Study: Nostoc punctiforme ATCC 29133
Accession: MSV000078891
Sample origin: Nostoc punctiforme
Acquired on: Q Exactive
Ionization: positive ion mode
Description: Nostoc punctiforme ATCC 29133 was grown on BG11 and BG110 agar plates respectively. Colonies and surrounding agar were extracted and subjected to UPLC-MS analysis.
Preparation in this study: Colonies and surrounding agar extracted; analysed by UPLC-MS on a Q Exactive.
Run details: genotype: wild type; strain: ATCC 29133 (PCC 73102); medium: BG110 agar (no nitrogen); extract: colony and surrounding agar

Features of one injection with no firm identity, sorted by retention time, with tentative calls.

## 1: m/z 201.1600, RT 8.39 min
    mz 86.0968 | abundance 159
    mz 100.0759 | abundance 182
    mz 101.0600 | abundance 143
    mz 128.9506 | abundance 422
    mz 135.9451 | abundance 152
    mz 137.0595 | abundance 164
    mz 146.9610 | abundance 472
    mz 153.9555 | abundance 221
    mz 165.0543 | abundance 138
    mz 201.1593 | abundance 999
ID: By mass alone: 101.0600 C5H9O2+, 100.0759 C5H10NO+, 86.0968 C5H12N+. Often a marker: 86.0968 (leucine or isoleucine immonium); isomers are possible. No confident formula. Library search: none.

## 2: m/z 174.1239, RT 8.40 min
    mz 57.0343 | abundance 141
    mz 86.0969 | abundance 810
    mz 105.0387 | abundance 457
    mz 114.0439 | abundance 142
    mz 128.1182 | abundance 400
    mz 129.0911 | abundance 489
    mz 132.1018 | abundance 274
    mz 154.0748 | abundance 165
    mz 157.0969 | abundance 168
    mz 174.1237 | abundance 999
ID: By mass alone: 129.0911 C7H13O2+, 128.1182 C6H14N3+, 86.0969 C5H12N+, 57.0343 C3H5O+. Often a marker: 86.0969 (leucine or isoleucine immonium); isomers are possible. No confident formula. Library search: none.

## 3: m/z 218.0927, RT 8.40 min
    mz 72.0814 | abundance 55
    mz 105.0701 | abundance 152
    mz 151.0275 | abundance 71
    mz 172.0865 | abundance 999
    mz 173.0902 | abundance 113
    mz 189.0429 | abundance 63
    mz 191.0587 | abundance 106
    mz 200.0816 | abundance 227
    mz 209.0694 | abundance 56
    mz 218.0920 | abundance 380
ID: By mass alone: 105.0701 C8H9+, 72.0814 C4H10N+. No confident formula. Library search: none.
